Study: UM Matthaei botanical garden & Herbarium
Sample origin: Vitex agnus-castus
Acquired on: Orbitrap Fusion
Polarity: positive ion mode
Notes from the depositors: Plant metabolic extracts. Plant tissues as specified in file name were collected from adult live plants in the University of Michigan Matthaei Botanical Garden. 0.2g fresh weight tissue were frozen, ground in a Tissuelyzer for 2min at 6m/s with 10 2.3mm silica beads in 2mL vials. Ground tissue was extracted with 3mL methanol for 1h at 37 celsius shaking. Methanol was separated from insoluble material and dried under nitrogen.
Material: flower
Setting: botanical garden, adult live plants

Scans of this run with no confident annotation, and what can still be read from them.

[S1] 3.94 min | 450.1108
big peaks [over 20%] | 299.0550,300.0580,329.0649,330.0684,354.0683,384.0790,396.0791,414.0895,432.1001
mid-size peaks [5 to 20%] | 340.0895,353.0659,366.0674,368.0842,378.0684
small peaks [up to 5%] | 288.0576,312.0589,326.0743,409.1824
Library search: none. Candidate ion formulas, none certain: C21H21N3NaO5S+ (95% of fragment height). Mass differences fit H2O to 432.1001, 2 H2O to 414.0895, 3 H2O to 396.0791.

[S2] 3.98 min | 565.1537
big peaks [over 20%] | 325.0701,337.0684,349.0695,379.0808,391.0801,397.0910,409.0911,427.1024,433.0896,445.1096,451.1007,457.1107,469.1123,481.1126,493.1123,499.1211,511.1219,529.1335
Composition C26H29O14+; not identified further. Likely class: Flavonoids. (p = 1.00).
Peak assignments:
- 325.0701 = C18H13O6+
- 397.0910 = C21H17O8+ (loss of C5H12O6)
- 427.1024 = C22H19O9+ (loss of C4H10O5)
- 451.1007 = C24H19O9+ (loss of C2H10O5)
- 469.1123 = C24H21O10+ (loss of C2H8O4)
- 481.1126 = C25H21O10+ (loss of CH8O4)
- 493.1123 = C26H21O10+ (loss of H8O4)
- 511.1219 = C26H23O11+ (loss of 3 H2O)
- 529.1335 = C26H25O12+ (loss of 2 H2O)

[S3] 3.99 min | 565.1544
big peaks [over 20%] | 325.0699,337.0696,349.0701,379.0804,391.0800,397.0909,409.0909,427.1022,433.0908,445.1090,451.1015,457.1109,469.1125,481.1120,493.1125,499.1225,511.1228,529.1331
Composition C26H29O14+; not identified further. Likely class: Flavonoids. (p = 1.00).
Peak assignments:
- 325.0699 = C18H13O6+
- 337.0696 = C19H13O6+
- 397.0909 = C21H17O8+ (loss of C5H12O6)
- 427.1022 = C22H19O9+ (loss of C4H10O5)
- 433.0908 = C24H17O8+ (loss of C2H12O6)
- 451.1015 = C24H19O9+ (loss of C2H10O5)
- 457.1109 = C23H21O10+ (loss of C3H8O4)
- 469.1125 = C24H21O10+ (loss of C2H8O4)
- 481.1120 = C25H21O10+ (loss of CH8O4)
- 493.1125 = C26H21O10+ (loss of H8O4)
- 499.1225 = C25H23O11+ (loss of CH6O3)
- 511.1228 = C26H23O11+ (loss of 3 H2O)
- 529.1331 = C26H25O12+ (loss of 2 H2O)

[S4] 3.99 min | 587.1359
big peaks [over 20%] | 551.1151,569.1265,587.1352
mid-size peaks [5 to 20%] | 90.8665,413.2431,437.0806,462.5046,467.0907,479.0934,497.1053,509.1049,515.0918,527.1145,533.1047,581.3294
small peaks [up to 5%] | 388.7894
[M+Na]+ of C26H28O14; best candidate, uncertain: Schaftoside, O=c1cc(-c2ccc(O)cc2)oc2c(C3OCC(O)C(O)C3O)c(O)c(C3OC(CO)C(O)C(O)C3O)c(O)c12. Likely class: Flavonoids. (p = 0.61).
Candidates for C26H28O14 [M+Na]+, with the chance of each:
- Schaftoside, O=c1cc(-c2ccc(O)cc2)oc2c(C3OCC(O)C(O)C3O)c(O)c(C3OC(CO)C(O)C(O)C3O)c(O)c12 0.61
- Isoschaftoside, O=c1cc(-c2ccc(O)cc2)oc2c(C3OC(CO)C(O)C(O)C3O)c(O)c(C3OCC(O)C(O)C3O)c(O)c12 0.11
- COc1ccc(-c2cc(=O)c3c(O)c(C4OCC(O)C(O)C4O)c(O)c(C4OCC(O)C(O)C4O)c3o2)cc1O 0.03
- none of these 0.25
Peak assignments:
- 479.0934 = C23H20NaO10+ (loss of C3H8O4)
- 497.1053 = C23H22NaO11+ (loss of C3H6O3)
- 509.1049 = C24H22NaO11+ (loss of C2H6O3)
- 527.1145 = C24H24NaO12+ (loss of C2H4O2)
- 569.1265 = C26H26NaO13+ (loss of H2O)
- 587.1352 = C26H28NaO14+ (precursor)

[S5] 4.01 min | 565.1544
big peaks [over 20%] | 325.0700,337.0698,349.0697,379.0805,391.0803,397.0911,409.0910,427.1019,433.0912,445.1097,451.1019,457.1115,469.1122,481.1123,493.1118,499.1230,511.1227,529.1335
Composition C26H29O14+; not identified further. Likely class: Flavonoids. (p = 1.00).
Peak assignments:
- 325.0700 = C18H13O6+
- 337.0698 = C19H13O6+
- 397.0911 = C21H17O8+ (loss of C5H12O6)
- 427.1019 = C22H19O9+ (loss of C4H10O5)
- 433.0912 = C24H17O8+ (loss of C2H12O6)
- 451.1019 = C24H19O9+ (loss of C2H10O5)
- 457.1115 = C23H21O10+ (loss of C3H8O4)
- 469.1122 = C24H21O10+ (loss of C2H8O4)
- 481.1123 = C25H21O10+ (loss of CH8O4)
- 493.1118 = C26H21O10+ (loss of H8O4)
- 499.1230 = C25H23O11+ (loss of CH6O3)
- 511.1227 = C26H23O11+ (loss of 3 H2O)
- 529.1335 = C26H25O12+ (loss of 2 H2O)

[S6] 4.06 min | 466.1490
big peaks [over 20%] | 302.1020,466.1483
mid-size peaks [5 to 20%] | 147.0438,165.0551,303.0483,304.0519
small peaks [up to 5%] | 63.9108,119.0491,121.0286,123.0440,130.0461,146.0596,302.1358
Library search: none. Candidate ion formulas, none certain: C17H28N3O10S+ (90% of fragment height).

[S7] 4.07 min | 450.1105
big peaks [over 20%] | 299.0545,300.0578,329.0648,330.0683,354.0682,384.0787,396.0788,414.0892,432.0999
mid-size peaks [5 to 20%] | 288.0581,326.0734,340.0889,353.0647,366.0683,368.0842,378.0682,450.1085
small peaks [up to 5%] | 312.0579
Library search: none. Candidate ion formulas, none certain: C21H21N3NaO5S+ (98% of fragment height). Mass differences fit H2O to 432.0999, 2 H2O to 414.0892, 3 H2O to 396.0788.

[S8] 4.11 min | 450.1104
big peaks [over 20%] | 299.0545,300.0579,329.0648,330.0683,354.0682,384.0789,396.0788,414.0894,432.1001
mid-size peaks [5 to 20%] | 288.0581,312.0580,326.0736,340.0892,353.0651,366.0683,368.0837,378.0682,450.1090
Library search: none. Candidate ion formulas, none certain: C21H21N3NaO5S+ (98% of fragment height). Mass differences fit H2O to 432.1001, 2 H2O to 414.0894, 3 H2O to 396.0788.

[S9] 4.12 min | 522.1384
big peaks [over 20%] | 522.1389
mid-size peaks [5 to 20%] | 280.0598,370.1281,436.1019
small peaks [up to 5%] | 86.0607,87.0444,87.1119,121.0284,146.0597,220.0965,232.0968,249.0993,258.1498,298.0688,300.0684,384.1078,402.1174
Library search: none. Candidate ion formulas, none certain: C27H24NO10+ (94% of fragment height). Fragments with one fitting formula: 87.0444 C4H7O2+, 86.0607 C4H8NO+.

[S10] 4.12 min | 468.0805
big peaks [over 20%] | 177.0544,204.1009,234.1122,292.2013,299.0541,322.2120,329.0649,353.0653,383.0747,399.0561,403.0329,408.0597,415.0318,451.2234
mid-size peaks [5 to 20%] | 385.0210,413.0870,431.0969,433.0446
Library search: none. No confident formula. Mass differences fit H2O + NH3 to 433.0446, C2H4O2 to 408.0597.

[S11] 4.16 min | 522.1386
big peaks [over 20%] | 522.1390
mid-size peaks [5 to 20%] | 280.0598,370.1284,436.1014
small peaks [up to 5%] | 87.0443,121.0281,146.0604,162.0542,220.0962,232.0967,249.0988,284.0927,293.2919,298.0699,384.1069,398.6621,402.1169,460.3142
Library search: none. Candidate ion formulas, none certain: C27H24NO10+ (82% of fragment height). Fragments with one fitting formula: 87.0443 C4H7O2+.

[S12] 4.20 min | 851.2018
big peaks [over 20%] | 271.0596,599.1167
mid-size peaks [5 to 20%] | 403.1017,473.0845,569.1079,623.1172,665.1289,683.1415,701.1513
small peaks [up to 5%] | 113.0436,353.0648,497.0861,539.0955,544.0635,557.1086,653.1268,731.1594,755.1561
C41H39O20+; most likely C41H38O20 as [M+H]+. No structure assigned. (p = 0.75).
Peak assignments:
- 271.0596 = C15H11O5+
- 403.1017 = C20H19O9+
- 473.0845 = C26H17O9+
- 569.1079 = C31H21O11+
- 599.1167 = C32H23O12+
- 623.1172 = C34H23O12+
- 653.1268 = C35H25O13+ (loss of C6H14O7)
- 683.1415 = C36H27O14+ (loss of C5H12O6)
- 701.1513 = C36H29O15+ (loss of C5H10O5)

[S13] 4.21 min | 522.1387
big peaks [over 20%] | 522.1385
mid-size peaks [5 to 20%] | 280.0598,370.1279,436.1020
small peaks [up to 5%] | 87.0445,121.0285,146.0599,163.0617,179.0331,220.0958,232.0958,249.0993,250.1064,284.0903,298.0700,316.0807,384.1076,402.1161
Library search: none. Candidate ion formulas, none certain: C27H24NO10+ (93% of fragment height). Under C27H24NO10+: peaks explained: 436.1020 C23H18NO8+, 384.1076 C20H18NO7+, 370.1279 C20H20NO6+, 316.0807 C16H14NO6+, 298.0700 C16H12NO5+, 280.0598 C16H10NO4+, 250.1064 C13H16NO4+, 232.0958 C13H14NO3+, 220.0958 C12H14NO3+, 179.0331 C9H7O4+, 146.0599 C9H8NO+, 121.0285 C7H5O2+, 87.0445 C4H7O2+.

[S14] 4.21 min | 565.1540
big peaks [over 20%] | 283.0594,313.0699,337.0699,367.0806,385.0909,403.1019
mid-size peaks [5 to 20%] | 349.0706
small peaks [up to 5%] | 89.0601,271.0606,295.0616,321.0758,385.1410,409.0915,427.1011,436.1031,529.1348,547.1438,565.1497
Tentatively O=c1cc(-c2ccc(O)cc2)oc2cc(OC3OC(CO)C(O)C(O)C3O)c(C3OCC(O)C(O)C3O)c(O)c12 or a related isomer (C26H28O14, [M+H]+). Likely class: Flavonoids. (p = 0.52).
Peak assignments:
- 283.0594 = C16H11O5+
- 313.0699 = C17H13O6+
- 337.0699 = C19H13O6+
- 367.0806 = C20H15O7+ (loss of C6H14O7)
- 385.0909 = C20H17O8+ (loss of C6H12O6)
- 403.1019 = C20H19O9+ (loss of C6H10O5)
- 565.1497 = C26H29O14+ (precursor)

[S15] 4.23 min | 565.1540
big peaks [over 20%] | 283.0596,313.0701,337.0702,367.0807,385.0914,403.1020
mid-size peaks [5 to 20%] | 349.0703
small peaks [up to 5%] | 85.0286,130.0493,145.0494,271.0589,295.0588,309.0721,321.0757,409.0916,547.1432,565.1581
Tentatively O=c1cc(-c2ccc(O)cc2)oc2cc(OC3OC(CO)C(O)C(O)C3O)c(C3OCC(O)C(O)C3O)c(O)c12 or a related isomer (C26H28O14, [M+H]+). Likely class: Flavonoids. (p = 0.52).
Peak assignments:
- 283.0596 = C16H11O5+
- 313.0701 = C17H13O6+
- 337.0702 = C19H13O6+
- 367.0807 = C20H15O7+ (loss of C6H14O7)
- 385.0914 = C20H17O8+ (loss of C6H12O6)
- 403.1020 = C20H19O9+ (loss of C6H10O5)
- 565.1581 = C26H29O14+ (precursor)

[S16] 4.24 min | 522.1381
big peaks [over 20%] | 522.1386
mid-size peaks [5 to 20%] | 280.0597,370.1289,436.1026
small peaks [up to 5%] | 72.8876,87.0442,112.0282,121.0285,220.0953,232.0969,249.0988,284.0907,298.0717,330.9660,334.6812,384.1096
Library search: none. Candidate ion formulas, none certain: C25H25NNaO10+ (86% of fragment height); C27H24NO10+ (82% of fragment height). Fragments with one fitting formula: 87.0442 C4H7O2+.

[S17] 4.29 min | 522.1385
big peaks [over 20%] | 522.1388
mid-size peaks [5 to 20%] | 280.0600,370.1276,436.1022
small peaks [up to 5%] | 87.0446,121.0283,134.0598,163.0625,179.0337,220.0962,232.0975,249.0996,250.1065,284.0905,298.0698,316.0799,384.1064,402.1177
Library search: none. Candidate ion formulas, none certain: C27H24NO10+ (100% of fragment height); C20H29NO13P+ (100% of fragment height). Fragments with one fitting formula: 87.0446 C4H7O2+.

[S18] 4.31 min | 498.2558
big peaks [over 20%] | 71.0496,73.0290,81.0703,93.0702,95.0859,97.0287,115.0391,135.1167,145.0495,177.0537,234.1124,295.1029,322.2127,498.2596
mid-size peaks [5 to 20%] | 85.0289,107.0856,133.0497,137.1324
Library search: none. No confident formula. Fragments with one fitting formula: 137.1324 C10H17+, 135.1167 C10H15+, 115.0391 C5H7O3+, 107.0856 C8H11+, 97.0287 C5H5O2+, 95.0859 C7H11+, 93.0702 C7H9+, 85.0289 C4H5O2+, 81.0703 C6H9+, 73.0290 C3H5O2+, 71.0496 C4H7O+.

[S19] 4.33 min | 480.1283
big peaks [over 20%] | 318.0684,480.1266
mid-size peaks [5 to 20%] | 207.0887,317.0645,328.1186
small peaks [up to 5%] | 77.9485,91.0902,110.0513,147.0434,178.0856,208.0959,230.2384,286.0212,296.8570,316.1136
Best ion formula, uncertain: C23H23NNaO9+. This ion alone may not settle the call. (p = 0.56).
Peak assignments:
- 147.0434 = C9H7O2+
- 178.0856 = C10H12NO2+
- 207.0887 = C11H13NO3+•
- 208.0959 = C11H14NO3+
- 328.1186 = C18H18NO5+ (loss of C5H5NaO4)
- 480.1266 = C23H23NNaO9+ (precursor)

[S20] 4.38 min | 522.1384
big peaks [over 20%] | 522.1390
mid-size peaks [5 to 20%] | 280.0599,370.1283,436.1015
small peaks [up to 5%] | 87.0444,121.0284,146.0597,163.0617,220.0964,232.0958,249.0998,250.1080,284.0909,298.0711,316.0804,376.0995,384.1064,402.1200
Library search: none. Candidate ion formulas, none certain: C27H24NO10+ (89% of fragment height). Fragments with one fitting formula: 87.0444 C4H7O2+.

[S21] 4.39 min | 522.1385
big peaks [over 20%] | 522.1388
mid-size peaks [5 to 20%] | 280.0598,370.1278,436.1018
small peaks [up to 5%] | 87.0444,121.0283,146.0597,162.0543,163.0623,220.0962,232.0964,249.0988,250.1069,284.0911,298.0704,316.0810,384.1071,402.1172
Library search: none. Candidate ion formulas, none certain: C27H24NO10+ (100% of fragment height). Fragments with one fitting formula: 87.0444 C4H7O2+.

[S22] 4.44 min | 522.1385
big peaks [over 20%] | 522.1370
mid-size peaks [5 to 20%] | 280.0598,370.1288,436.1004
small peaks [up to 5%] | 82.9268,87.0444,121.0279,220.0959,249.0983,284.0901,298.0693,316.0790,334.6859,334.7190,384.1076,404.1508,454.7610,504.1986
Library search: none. No confident formula. Fragments with one fitting formula: 87.0444 C4H7O2+.

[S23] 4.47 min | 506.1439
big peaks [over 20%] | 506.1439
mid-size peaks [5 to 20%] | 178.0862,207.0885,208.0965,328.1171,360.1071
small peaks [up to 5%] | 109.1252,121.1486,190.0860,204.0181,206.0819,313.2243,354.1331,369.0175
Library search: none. Candidate ion formulas, none certain: C27H24NO9+ (83% of fragment height). Top candidate: [M+H]+ of C27H23NO9. Under C27H24NO9+: assigned ions: 360.1071 C18H18NO7+, 354.1331 C20H20NO5+, 328.1171 C18H18NO5+, 208.0965 C11H14NO3+, 190.0860 C11H12NO2+, 178.0862 C10H12NO2+.

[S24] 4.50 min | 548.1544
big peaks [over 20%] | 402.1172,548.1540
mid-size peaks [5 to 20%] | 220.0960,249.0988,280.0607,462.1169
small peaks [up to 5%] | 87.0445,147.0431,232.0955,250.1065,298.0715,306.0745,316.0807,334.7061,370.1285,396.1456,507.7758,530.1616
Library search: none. Candidate ion formulas, none certain: C29H26NO10+ (75% of fragment height). Fragments with one fitting formula: 87.0445 C4H7O2+.

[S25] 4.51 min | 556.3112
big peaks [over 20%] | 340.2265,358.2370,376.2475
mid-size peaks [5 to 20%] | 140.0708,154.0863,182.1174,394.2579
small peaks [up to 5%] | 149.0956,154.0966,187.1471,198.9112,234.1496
C28H46NO10+; most likely C28H45NO10 as [M+H]+. No structure assigned. (p = 0.71).
Peak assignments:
- 140.0708 = C7H10NO2+
- 149.0956 = C10H13O+
- 154.0863 = C8H12NO2+
- 182.1174 = C10H16NO2+
- 234.1496 = C14H20NO2+
- 358.2370 = C22H32NO3+ (loss of C6H14O7)
- 376.2475 = C22H34NO4+ (loss of C6H12O6)
- 394.2579 = C22H36NO5+ (loss of C6H10O5)
